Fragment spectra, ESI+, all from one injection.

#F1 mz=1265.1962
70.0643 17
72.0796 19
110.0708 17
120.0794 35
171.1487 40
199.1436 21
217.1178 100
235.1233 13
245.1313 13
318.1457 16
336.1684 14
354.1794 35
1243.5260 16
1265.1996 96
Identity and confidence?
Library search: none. No formula scored well. By mass alone: 72.0796 C4H10N+, 70.0643 C4H8N+. It comes off at 5.4 min.

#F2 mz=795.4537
141.0174 32 C6H5O4+
159.0275 8 C6H7O5+
163.0590 16 C6H11O5+
203.1795 9 C15H23+
215.1769 8 C16H23+
219.1727 16 C15H23O+
245.1902 18 C17H25O+
273.2206 9 C19H29O+
409.3465 9 C29H45O+
421.3468 58
422.3493 18
439.3571 100 C30H47O2+
440.3616 30
597.3777 9
What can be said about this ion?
Likely CC1(C)CC(=O)C2(C)CCC3(C)C(=CCC4C5(C)CCC(OC6OC(C(=O)O)C(O)C(O)C6OC6OC(CO)C(O)C(O)C6O)C(C)(CO)C5CCC43C)C2C1 or a close isomer (C42H66O14, [M+H]+). It comes off at 6.1 min.

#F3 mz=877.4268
141.0172 27 C6H5O4+
159.0280 10 C6H7O5+
163.0591 14 C6H11O5+
177.0390 8 C6H9O6+
177.1626 9 C13H21+
203.1797 14
217.1941 14 C16H25+
405.3514 16
423.3617 100
424.3658 40
503.3188 14
521.3293 25
522.3336 9
581.3832 10
What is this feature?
C42H69O17S+; most likely C42H68O17S as [M+H]+. No structure assigned. Likely class: Prenol lipids. It comes off at 4.8 min.

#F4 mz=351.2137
93.0699 6 C7H9+
105.0685 5
119.0871 6
123.0802 13 C8H11O+
135.1169 5 C10H15+
147.1169 6 C11H15+
157.0177 4
209.0788 7 C9H14NaO4+
291.1531 6 C15H24NaO4+ (C3H8O lost)
293.1338 5 C14H22NaO5+ (C4H10 lost)
293.1708 5
333.2064 10
349.1956 9
351.2126 100 precursor
What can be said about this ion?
Best ion formula, uncertain: C18H32NaO5+. This scan alone may not settle the call. It comes off at 4.9 min.

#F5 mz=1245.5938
127.0368 12
129.0538 13 C6H9O3+
145.0490 52 C6H9O4+
147.0658 7 C6H11O4+
163.0629 11
189.1639 11 C14H21+
191.1778 15
247.1718 8
307.1001 8
437.3409 100
438.3444 36
439.3504 8
581.3864 24
899.4017 8
Best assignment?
Best ion formula, uncertain: C58H94NaO27+. This ion alone may not settle the call. It comes off at 4.9 min.

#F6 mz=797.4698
141.0172 43 C6H5O4+
159.0278 16 C6H7O5+
163.0590 27 C6H11O5+
189.1627 11 C14H21+
203.1786 24 C15H23+
217.1944 16 C16H25+
221.1888 13 C15H25O+
247.2045 12 C17H27O+
405.3506 13
423.3618 100 C30H47O+
424.3654 34
441.3721 85 C30H49O2+
442.3766 27
599.3944 13
Identity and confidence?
[M+H]+ of C42H68O14; a weak lead is Soyasaponin III, CC1(C)CC(O)C2(C)CCC3(C)C(=CCC4C5(C)CCC(OC6OC(C(=O)O)C(O)C(O)C6OC6OC(CO)C(O)C(O)C6O)C(C)(CO)C5CCC43C)C2C1 or something close to it. Likely class: Prenol lipids. It comes off at 5.9 min.
Candidates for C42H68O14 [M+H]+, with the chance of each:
- 69% Soyasaponin III, CC1(C)CC(O)C2(C)CCC3(C)C(=CCC4C5(C)CCC(OC6OC(C(=O)O)C(O)C(O)C6OC6OC(CO)C(O)C(O)C6O)C(C)(CO)C5CCC43C)C2C1
- 7% CC1(C)CC2C3=CCC4C5(C)CCC(OC6OC(C(=O)O)C(O)C(O)C6OC6OC(CO)C(O)C(O)C6O)C(C)(CO)C5CCC4(C)C3(C)CCC2(C)CC1O
- 24% none of these

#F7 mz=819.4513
121.0972 1
123.0420 1
123.0823 1
197.0780 1
223.0888 1
269.0562 1
299.0756 1 C13H15O8+
343.0630 2
353.2055 1
361.0737 15
362.0799 2
425.2421 1
431.2076 1
819.4506 100 precursor
What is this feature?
C42H68NaO14+; most likely C42H68O14 as [M+Na]+. No structure assigned. It comes off at 5.9 min.
Candidates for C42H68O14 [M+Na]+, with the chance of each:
- 38% Soyasaponin III, CC1(C)CC(O)C2(C)CCC3(C)C(=CCC4C5(C)CCC(OC6OC(C(=O)O)C(O)C(O)C6OC6OC(CO)C(O)C(O)C6O)C(C)(CO)C5CCC43C)C2C1
- 11% CC1(C)CC2C3=CCC4C5(C)CCC(OC6OC(C(=O)O)C(O)C(O)C6OC6OC(CO)C(O)C(O)C6O)C(C)(CO)C5CCC4(C)C3(C)CCC2(C)CC1O
- 4% CC1(C)CCC2(CO)C(O)CC3(C)C(=CCC4C5(C)CCC(OC6OC(C(=O)O)C(O)C(O)C6OC6OC(CO)C(O)C(O)C6O)C(C)(C)C5CCC43C)C2C1
- 47% none of these

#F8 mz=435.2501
81.0691 8 C6H9+
95.0837 12 C7H11+
98.9838 18 H4O4P+
109.1008 9 C8H13+
121.1005 6 C9H13+
123.1150 6 C9H15+
133.0996 7 C10H13+
147.1155 7 C11H15+
155.0082 10 C3H8O5P+
161.1305 7 C12H17+
163.1465 6 C12H19+
263.2361 12 C18H31O+
337.2729 100 C21H37O3+ (H3PO4 lost)
338.2749 18
Which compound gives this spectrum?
Tentatively the lipid LPA 18:2 (C21H39O7P, [M+H]+). It comes off at 7.1 min.

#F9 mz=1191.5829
105.0171 8 C3H5O4+
145.0470 9 C6H9O4+
147.0650 7 C6H11O4+
163.0591 8 C6H11O5+
203.1775 9 C15H23+
217.1936 15 C16H25+
231.0496 9 C9H11O7+
249.0599 14 C9H13O8+
405.3508 52
406.3544 17
423.3611 100 C30H47O+
424.3645 31
441.3724 25 C30H49O2+
599.3936 8
Best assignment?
C57H91O26+; most likely C57H90O26 as [M+H]+. No structure assigned. This scan alone may not settle the call. It comes off at 4.9 min.

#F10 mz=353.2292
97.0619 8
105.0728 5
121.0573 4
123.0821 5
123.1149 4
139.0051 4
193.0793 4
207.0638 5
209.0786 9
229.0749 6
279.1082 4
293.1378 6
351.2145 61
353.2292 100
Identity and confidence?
Best ion formula, uncertain: C18H34NaO5+. This scan alone may not settle the call. It comes off at 5.2 min.

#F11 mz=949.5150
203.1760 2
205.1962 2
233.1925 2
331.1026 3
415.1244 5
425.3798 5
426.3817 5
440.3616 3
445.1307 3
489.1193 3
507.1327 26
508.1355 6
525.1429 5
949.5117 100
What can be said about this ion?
The ion is C48H78NaO17+. It comes off at 6.0 min.

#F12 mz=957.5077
141.0168 18 C6H5O4+
147.0645 20 C6H11O4+
191.1781 18 C14H23+
221.1531 23 C14H21O2+
397.3071 18 C27H41O2+
419.3291 21
421.3461 29
425.3410 23 C29H45O2+
437.3414 100
438.3436 30
439.3553 34 C30H47O2+
455.3518 86 C30H47O3+
456.3552 32
457.3660 31 C30H49O3+
What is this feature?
C48H77O19+; most likely C48H76O19 as [M+H]+. No structure assigned. This scan alone may not settle the call. It comes off at 5.2 min.

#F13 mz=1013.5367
111.0438 8 C6H7O2+
129.0533 9 C6H9O3+
135.1199 7
147.0644 10 C6H11O4+
163.0589 9 C6H11O5+
189.1646 9
217.1940 7 C16H25+
405.3481 15 C30H45+
423.3611 100 C30H47O+
424.3664 21
493.3676 14
511.3777 24
512.3801 13
599.4001 6 C29H59O12+
Best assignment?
C51H81O20+; most likely C51H80O20 as [M+H]+. No structure assigned. It comes off at 5.9 min.
Candidates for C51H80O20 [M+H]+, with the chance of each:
- 45% CC1OC(OC2C(OC3C(OC4CCC5(C)C(CCC6(C)C5CC=C5C7CC(C)(C)CC(OC=CC(=O)O)C7(C)CCC56C)C4(C)CO)OC(C(=O)O)C(O)C3O)OC(CO)C(O)C2O)C(O)C(O)C1O
- 55% none of these

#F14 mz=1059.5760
129.0533 5 C6H9O3+
141.0170 7 C6H5O4+
147.0642 8 C6H11O4+
203.1788 6 C15H23+
217.1944 9 C16H25+
365.3190 5 C27H41+
405.3513 24
406.3548 9
423.3614 100 C30H47O+
424.3651 33
441.3735 7 C30H49O2+
581.3822 7
599.3942 15
600.3999 5
What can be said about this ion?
C53H87O21+; most likely C53H86O21 as [M+H]+. No structure assigned. It comes off at 5.9 min.

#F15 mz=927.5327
129.0537 34 C6H9O3+
141.0175 26 C6H5O4+
145.0485 13 C6H9O4+
147.0639 58 C6H11O4+
159.0276 22 C6H7O5+
163.0591 42 C6H11O5+
177.1624 13 C13H21+
205.1940 18 C15H25+
305.0862 25 C12H17O9+
309.1170 13 C12H21O9+
407.3666 34 C30H47+
408.3703 13
425.3772 100 C30H49O+
426.3804 34
Annotation?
C48H79O17+; most likely C48H78O17 as [M+H]+. No structure assigned. Likely class: Organooxygen compounds. It comes off at 6.0 min.
Candidates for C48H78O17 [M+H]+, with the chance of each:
- 30% CC1OC(OC2C(OC3C(OC4CCC5(C)C(CCC6(C)C5CC=C5C7CC(C)(C)CC(O)C7(C)CCC56C)C4(C)C)OC(C(=O)O)C(O)C3O)OC(CO)C(O)C2O)C(O)C(O)C1O
- 70% none of these

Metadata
Source given for the study: food metagenome
Acquired on: maXis
Preparation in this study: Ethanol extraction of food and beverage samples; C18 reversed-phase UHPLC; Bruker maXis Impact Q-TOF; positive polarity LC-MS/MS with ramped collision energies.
Extract: ethanol
Material: food and beverage
Method: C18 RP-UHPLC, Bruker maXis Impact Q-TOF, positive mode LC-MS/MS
Dataset: Global Foodomics dataset 3500
Keywords: food
